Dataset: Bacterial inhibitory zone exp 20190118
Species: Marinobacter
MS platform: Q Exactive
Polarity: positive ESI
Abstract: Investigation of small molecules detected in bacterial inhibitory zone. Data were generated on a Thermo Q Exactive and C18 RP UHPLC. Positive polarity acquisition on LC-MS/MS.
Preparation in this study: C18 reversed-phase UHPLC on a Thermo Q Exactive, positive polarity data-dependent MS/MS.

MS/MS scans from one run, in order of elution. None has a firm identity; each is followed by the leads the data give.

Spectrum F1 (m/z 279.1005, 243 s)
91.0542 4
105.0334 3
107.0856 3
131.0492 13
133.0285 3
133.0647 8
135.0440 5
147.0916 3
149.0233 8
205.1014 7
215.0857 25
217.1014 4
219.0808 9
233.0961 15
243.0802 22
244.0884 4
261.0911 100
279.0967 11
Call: Likely formula C18H14O3 ([M+H]+, ion C18H15O3+).
Annotated peaks: 131.0492 C9H7O+ | 133.0647 C9H9O+ | 135.0440 C8H7O2+ | 149.0233 C8H5O3+ | 205.1014 C16H13+ loss of C2H2O3 | 215.0857 C17H11+ loss of CH2O2 + H2O | 219.0808 C16H11O+ loss of C2H4O2 | 233.0961 C17H13O+ loss of CH2O2 | 243.0802 C18H11O+ loss of 2 H2O | 261.0911 C18H13O2+ loss of H2O

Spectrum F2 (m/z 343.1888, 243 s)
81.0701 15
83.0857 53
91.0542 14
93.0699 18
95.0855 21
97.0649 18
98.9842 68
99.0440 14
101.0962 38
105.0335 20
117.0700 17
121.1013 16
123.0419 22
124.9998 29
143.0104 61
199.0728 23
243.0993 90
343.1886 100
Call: Likely formula C14H31O7P ([M+H]+, ion C14H32O7P+). A better scan would help confirm this.
Annotated peaks: 81.0701 C6H9+ | 83.0857 C6H11+ | 91.0542 C7H7+ | 93.0699 C7H9+ | 95.0855 C7H11+ | 97.0649 C6H9O+ | 98.9842 H4O4P+ | 99.0440 C5H7O2+ | 101.0962 C6H13O+ | 105.0335 C7H5O+ | 117.0700 C9H9+ | 121.1013 C9H13+ | 124.9998 C2H6O4P+ | 143.0104 C2H8O5P+ | 199.0728 C6H16O5P+ | 243.0993 C8H20O6P+ | 343.1886 precursor
Chance of each structure for C14H31O7P [M+H]+: bis(2-butoxyethyl) 2-hydroxyethyl phosphate, CCCCOCCOP(=O)(OCCO)OCCOCCCC, p=0.16 | not listed, p=0.84

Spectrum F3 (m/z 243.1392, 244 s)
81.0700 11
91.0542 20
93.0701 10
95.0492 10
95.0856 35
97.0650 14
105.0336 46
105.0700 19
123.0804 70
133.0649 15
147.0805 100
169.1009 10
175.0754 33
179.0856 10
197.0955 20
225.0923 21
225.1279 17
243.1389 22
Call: Likely formula C16H18O2 ([M+H]+, ion C16H19O2+).
Annotated peaks: 81.0700 C6H9+ | 91.0542 C7H7+ | 93.0701 C7H9+ | 95.0492 C6H7O+ | 95.0856 C7H11+ | 97.0650 C6H9O+ | 105.0336 C7H5O+ | 105.0700 C8H9+ | 123.0804 C8H11O+ | 133.0649 C9H9O+ | 147.0805 C10H11O+ loss of C6H8O | 169.1009 C13H13+ loss of C3H6O2 | 175.0754 C11H11O2+ loss of C5H8 | 179.0856 C14H11+ loss of C2H8O2 | 197.0955 C14H13O+ loss of C2H6O | 225.1279 C16H17O+ loss of H2O | 243.1389 precursor
Chance of each structure for C16H18O2 [M+H]+: C#CCCCC(=O)CCCC(=O)c1ccccc1 (in silico), p=0.11 | not listed, p=0.89

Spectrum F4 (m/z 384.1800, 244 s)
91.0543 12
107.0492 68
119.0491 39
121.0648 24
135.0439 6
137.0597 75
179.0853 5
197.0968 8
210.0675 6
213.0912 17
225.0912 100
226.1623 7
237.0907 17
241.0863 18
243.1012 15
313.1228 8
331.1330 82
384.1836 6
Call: Tentatively 2,6-bis[[2-hydroxy-3-(hydroxymethyl)phenyl]methyl]phenol, OCc1cccc(Cc2cccc(Cc3cccc(CO)c3O)c2O)c1O or a related isomer (C22H22O5, [M+NH4]+).
Annotated peaks: 91.0543 C7H7+ | 107.0492 C7H7O+ | 119.0491 C8H7O+ | 121.0648 C8H9O+ | 135.0439 C8H7O2+ | 137.0597 C8H9O2+ | 179.0853 C14H11+ | 197.0968 C14H13O+ | 213.0912 C14H13O2+ | 225.0912 C15H13O2+ | 237.0907 C16H13O2+ | 241.0863 C15H13O3+ | 243.1012 C15H15O3+ | 313.1228 C22H17O2+ loss of H9NO3 | 331.1330 C22H19O3+ loss of 2 H2O + NH3 | 384.1836 precursor
Chance of each structure for C22H22O5 [M+NH4]+: 2,6-bis[[2-hydroxy-3-(hydroxymethyl)phenyl]methyl]phenol, OCc1cccc(Cc2cccc(Cc3cccc(CO)c3O)c2O)c1O, p=0.27 | not listed, p=0.73

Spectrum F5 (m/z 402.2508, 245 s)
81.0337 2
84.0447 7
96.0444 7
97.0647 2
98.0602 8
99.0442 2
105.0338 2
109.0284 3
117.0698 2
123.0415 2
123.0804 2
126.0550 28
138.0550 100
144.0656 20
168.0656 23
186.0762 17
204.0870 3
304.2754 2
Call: Likely formula C20H35NO7 ([M+H]+, ion C20H36NO7+). Class: Organooxygen compounds.
Annotated peaks: 84.0447 C4H6NO+ | 96.0444 C5H6NO+ | 98.0602 C5H8NO+ | 126.0550 C6H8NO2+ | 138.0550 C7H8NO2+ | 144.0656 C6H10NO3+ | 168.0656 C8H10NO3+ | 186.0762 C8H12NO4+

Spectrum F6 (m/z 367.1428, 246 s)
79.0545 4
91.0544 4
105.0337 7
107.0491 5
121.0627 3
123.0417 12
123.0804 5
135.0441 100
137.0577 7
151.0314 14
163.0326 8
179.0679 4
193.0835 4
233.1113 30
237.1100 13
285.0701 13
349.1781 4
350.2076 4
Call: Ranked ion formulas (unconfirmed): C16H23N4O4S+ (94% of fragment height). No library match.

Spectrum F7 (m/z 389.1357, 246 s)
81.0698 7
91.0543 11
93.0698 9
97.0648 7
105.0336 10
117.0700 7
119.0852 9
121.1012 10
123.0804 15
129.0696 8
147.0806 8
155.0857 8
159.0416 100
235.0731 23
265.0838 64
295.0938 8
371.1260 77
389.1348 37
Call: Ion formula probably C22H22NaO5+.
Annotated peaks: 81.0698 C6H9+ | 91.0543 C7H7+ | 93.0698 C7H9+ | 97.0648 C6H9O+ | 105.0336 C7H5O+ | 117.0700 C9H9+ | 119.0852 C9H11+ | 121.1012 C9H13+ | 123.0804 C8H11O+ | 129.0696 C10H9+ | 147.0806 C10H11O+ | 155.0857 C12H11+ | 159.0416 C8H8NaO2+ | 235.0731 C14H12NaO2+ | 265.0838 C15H14NaO3+ | 295.0938 C16H16NaO4+ loss of C6H6O | 371.1260 C22H20NaO4+ loss of H2O | 389.1348 precursor

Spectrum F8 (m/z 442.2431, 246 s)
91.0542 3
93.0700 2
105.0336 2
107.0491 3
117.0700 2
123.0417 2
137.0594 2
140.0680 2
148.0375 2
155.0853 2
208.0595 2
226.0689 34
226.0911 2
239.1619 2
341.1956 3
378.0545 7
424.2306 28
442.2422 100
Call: Ion formula probably C20H37NNaO8+. This ion alone may not settle the call.
Annotated peaks: 91.0542 C7H7+ | 93.0700 C7H9+ | 105.0336 C7H5O+ | 107.0491 C7H7O+ | 117.0700 C9H9+ | 123.0417 C5H8NaO2+ | 137.0594 C8H9O2+ | 140.0680 C5H11NNaO2+ | 148.0375 C6H7NNaO2+ | 155.0853 C12H11+ | 226.0689 C8H13NNaO5+ | 226.0911 C7H16NO7+ | 239.1619 C12H24NaO3+ | 424.2306 C20H35NNaO7+ loss of H2O | 442.2422 precursor

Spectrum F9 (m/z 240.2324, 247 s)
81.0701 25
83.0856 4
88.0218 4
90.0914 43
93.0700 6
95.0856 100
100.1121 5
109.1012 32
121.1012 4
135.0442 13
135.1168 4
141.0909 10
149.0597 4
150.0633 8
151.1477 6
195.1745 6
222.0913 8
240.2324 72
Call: Likely formula C15H29NO ([M+H]+, ion C15H30NO+).
Annotated peaks: 81.0701 C6H9+ | 83.0856 C6H11+ | 90.0914 C4H12NO+ | 93.0700 C7H9+ | 95.0856 C7H11+ | 100.1121 C6H14N+ | 109.1012 C8H13+ | 121.1012 C9H13+ | 151.1477 C11H19+ loss of C4H11NO | 195.1745 C13H23O+ loss of C2H7N | 240.2324 precursor

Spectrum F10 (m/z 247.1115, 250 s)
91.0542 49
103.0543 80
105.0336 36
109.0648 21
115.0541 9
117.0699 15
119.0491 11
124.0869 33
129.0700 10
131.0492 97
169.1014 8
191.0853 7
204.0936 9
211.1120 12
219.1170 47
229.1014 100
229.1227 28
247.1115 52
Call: Likely formula C18H14O ([M+H]+, ion C18H15O+).
Annotated peaks: 91.0542 C7H7+ | 103.0543 C8H7+ | 105.0336 C7H5O+ | 109.0648 C7H9O+ | 115.0541 C9H7+ | 117.0699 C9H9+ | 119.0491 C8H7O+ | 129.0700 C10H9+ | 131.0492 C9H7O+ | 191.0853 C15H11+ loss of C3H4O | 219.1170 C17H15+ loss of CO | 229.1014 C18H13+ loss of H2O | 247.1115 precursor

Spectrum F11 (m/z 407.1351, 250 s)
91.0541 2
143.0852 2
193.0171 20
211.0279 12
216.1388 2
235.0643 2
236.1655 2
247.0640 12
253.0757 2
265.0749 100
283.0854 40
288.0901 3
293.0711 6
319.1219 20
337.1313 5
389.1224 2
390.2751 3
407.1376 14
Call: Ranked ion formulas (unconfirmed): C21H19N4O5+ (92% of fragment height). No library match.

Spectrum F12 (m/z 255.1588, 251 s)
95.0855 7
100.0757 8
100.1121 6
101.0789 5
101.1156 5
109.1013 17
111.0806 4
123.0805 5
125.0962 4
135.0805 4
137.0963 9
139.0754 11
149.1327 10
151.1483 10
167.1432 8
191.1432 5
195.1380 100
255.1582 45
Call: Likely formula C14H22O4 ([M+H]+, ion C14H23O4+).
Annotated peaks: 95.0855 C7H11+ | 109.1013 C8H13+ | 123.0805 C8H11O+ | 125.0962 C8H13O+ | 135.0805 C9H11O+ | 137.0963 C9H13O+ | 139.0754 C8H11O2+ | 149.1327 C11H17+ | 151.1483 C11H19+ | 167.1432 C11H19O+ loss of C3H4O3 | 191.1432 C13H19O+ loss of CH2O2 + H2O | 195.1380 C12H19O2+ loss of C2H4O2 | 255.1582 precursor

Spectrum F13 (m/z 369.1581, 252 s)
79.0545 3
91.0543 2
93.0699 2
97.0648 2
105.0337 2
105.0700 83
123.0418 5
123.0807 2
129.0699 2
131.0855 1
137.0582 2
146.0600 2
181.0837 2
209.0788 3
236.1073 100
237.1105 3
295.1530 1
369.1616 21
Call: Ion formula probably C24H21N2O2+.
Annotated peaks: 105.0700 C8H9+ | 236.1073 C16H14NO+ | 369.1616 precursor
Chance of each structure for C24H20N2O2 [M+H]+: O=C1c2ccccc2CN1Cc1cccc(CN2Cc3ccccc3C2=O)c1, p=0.35 | not listed, p=0.65

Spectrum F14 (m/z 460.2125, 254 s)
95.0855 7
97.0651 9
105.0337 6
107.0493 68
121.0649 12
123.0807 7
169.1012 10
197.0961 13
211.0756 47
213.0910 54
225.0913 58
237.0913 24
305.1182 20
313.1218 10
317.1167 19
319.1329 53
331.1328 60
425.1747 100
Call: Ion formula probably C28H30NO5+.
Annotated peaks: 95.0855 C7H11+ | 97.0651 C6H9O+ | 105.0337 C7H5O+ | 107.0493 C7H7O+ | 121.0649 C8H9O+ | 123.0807 C8H11O+ | 169.1012 C13H13+ | 197.0961 C14H13O+ | 211.0756 C14H11O2+ | 213.0910 C14H13O2+ | 225.0913 C15H13O2+ | 237.0913 C16H13O2+ | 305.1182 C20H17O3+ | 313.1218 C22H17O2+ | 317.1167 C21H17O3+ | 319.1329 C21H19O3+ | 331.1328 C22H19O3+ | 425.1747 C28H25O4+ loss of H2O + NH3

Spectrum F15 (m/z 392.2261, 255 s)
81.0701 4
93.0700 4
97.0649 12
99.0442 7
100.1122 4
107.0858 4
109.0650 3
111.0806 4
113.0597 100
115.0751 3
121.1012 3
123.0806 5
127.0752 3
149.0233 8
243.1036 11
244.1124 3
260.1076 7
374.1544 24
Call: Ranked ion formulas (unconfirmed): C22H34NO3S+ (86% of fragment height). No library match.

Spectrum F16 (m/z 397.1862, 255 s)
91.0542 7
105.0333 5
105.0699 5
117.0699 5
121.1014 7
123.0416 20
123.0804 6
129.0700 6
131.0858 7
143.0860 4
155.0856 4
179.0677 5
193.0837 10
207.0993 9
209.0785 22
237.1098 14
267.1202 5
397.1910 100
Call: By mass alone: 155.0856 C12H11+, 143.0860 C11H11+, 131.0858 C10H11+, 129.0700 C10H9+, 121.1014 C9H13+, 117.0699 C9H9+, 105.0699 C8H9+, 91.0542 C7H7+. No formula scored well. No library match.

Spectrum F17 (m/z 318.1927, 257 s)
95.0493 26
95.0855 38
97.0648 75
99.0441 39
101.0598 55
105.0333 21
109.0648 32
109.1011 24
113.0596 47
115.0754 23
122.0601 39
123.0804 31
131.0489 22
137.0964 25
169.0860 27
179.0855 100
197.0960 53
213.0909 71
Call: Ion formula probably C15H28NO6+. A better scan would help confirm this.
Annotated peaks: 95.0493 C6H7O+ | 95.0855 C7H11+ | 97.0648 C6H9O+ | 99.0441 C5H7O2+ | 101.0598 C5H9O2+ | 105.0333 C7H5O+ | 109.0648 C7H9O+ | 109.1011 C8H13+ | 113.0596 C6H9O2+ | 115.0754 C6H11O2+ | 123.0804 C8H11O+ | 131.0489 C9H7O+ | 137.0964 C9H13O+ | 169.0860 C9H13O3+

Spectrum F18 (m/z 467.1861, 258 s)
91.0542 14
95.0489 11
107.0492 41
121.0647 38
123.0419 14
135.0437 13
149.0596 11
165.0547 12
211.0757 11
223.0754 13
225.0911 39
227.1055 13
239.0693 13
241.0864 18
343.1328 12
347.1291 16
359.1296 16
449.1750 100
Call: Ion formula probably C30H27O5+.
Annotated peaks: 91.0542 C7H7+ | 95.0489 C6H7O+ | 107.0492 C7H7O+ | 121.0647 C8H9O+ | 135.0437 C8H7O2+ | 149.0596 C9H9O2+ | 165.0547 C9H9O3+ | 211.0757 C14H11O2+ | 223.0754 C15H11O2+ | 225.0911 C15H13O2+ | 227.1055 C15H15O2+ | 239.0693 C15H11O3+ | 241.0864 C15H13O3+ | 343.1328 C23H19O3+ | 347.1291 C22H19O4+ | 359.1296 C23H19O4+ | 449.1750 C30H25O4+ loss of H2O

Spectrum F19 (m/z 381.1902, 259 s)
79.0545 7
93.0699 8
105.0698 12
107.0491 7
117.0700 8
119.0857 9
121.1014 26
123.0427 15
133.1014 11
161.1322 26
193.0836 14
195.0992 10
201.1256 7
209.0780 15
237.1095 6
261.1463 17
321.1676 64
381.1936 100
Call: Losses from the precursor: C2H4O2 to 321.1676, C6H12O6 to 201.1256. By mass alone: 161.1322 C12H17+, 133.1014 C10H13+, 121.1014 C9H13+, 119.0857 C9H11+, 117.0700 C9H9+, 105.0698 C8H9+, 93.0699 C7H9+, 79.0545 C6H7+. No formula scored well. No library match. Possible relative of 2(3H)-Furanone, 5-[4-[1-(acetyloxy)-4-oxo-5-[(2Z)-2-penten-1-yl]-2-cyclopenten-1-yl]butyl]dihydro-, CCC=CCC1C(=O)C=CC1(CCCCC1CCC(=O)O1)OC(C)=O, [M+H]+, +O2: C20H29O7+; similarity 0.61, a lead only.

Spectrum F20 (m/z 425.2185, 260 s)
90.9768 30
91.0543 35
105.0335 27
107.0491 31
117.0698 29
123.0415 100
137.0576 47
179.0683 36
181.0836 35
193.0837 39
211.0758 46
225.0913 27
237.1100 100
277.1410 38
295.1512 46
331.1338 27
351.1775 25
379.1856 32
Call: By mass alone: 117.0698 C9H9+, 91.0543 C7H7+. No formula scored well. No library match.

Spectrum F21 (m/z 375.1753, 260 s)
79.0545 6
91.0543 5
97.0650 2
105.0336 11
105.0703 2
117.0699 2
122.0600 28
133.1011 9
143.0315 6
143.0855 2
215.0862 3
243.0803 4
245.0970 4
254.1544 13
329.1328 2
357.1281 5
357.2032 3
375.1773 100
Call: By mass alone: 143.0855 C11H11+, 133.1011 C10H13+, 117.0699 C9H9+, 105.0703 C8H9+, 91.0543 C7H7+, 79.0545 C6H7+. No formula scored well. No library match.

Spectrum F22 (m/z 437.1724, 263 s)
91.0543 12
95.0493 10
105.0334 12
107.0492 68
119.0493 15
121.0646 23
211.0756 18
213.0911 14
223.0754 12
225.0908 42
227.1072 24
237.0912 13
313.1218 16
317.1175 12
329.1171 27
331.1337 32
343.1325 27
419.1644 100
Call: By mass alone: 91.0543 C7H7+. Ranked ion formulas (unconfirmed): C22H30O7P+ (100% of fragment height); C29H25O4+ (100% of fragment height). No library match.

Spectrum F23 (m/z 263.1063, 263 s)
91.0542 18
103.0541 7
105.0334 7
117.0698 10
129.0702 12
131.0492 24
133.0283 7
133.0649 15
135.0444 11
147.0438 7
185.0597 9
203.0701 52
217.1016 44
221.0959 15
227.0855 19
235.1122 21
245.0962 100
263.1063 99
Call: Likely formula C18H14O2 ([M+H]+, ion C18H15O2+).
Annotated peaks: 91.0542 C7H7+ | 103.0541 C8H7+ | 105.0334 C7H5O+ | 117.0698 C9H9+ | 129.0702 C10H9+ | 131.0492 C9H7O+ | 133.0283 C8H5O2+ | 133.0649 C9H9O+ | 135.0444 C8H7O2+ | 147.0438 C9H7O2+ | 185.0597 C12H9O2+ loss of C6H6 | 217.1016 C17H13+ loss of CH2O2 | 221.0959 C16H13O+ loss of C2H2O | 227.0855 C18H11+ loss of 2 H2O | 235.1122 C17H15O+ loss of CO | 245.0962 C18H13O+ loss of H2O | 263.1063 precursor

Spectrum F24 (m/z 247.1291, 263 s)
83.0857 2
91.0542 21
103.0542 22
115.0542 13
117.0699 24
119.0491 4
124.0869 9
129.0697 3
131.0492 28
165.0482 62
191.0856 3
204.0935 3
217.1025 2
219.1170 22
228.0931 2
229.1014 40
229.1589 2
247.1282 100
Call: By mass alone: 91.0542 C7H7+. No formula scored well. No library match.

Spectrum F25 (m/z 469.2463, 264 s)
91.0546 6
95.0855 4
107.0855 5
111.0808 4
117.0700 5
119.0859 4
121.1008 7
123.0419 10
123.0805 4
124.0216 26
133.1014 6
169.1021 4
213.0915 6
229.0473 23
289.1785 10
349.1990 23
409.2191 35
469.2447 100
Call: By mass alone: 169.1021 C13H13+, 133.1014 C10H13+, 121.1008 C9H13+, 119.0859 C9H11+, 117.0700 C9H9+, 107.0855 C8H11+, 95.0855 C7H11+, 91.0546 C7H7+. No formula scored well. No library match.
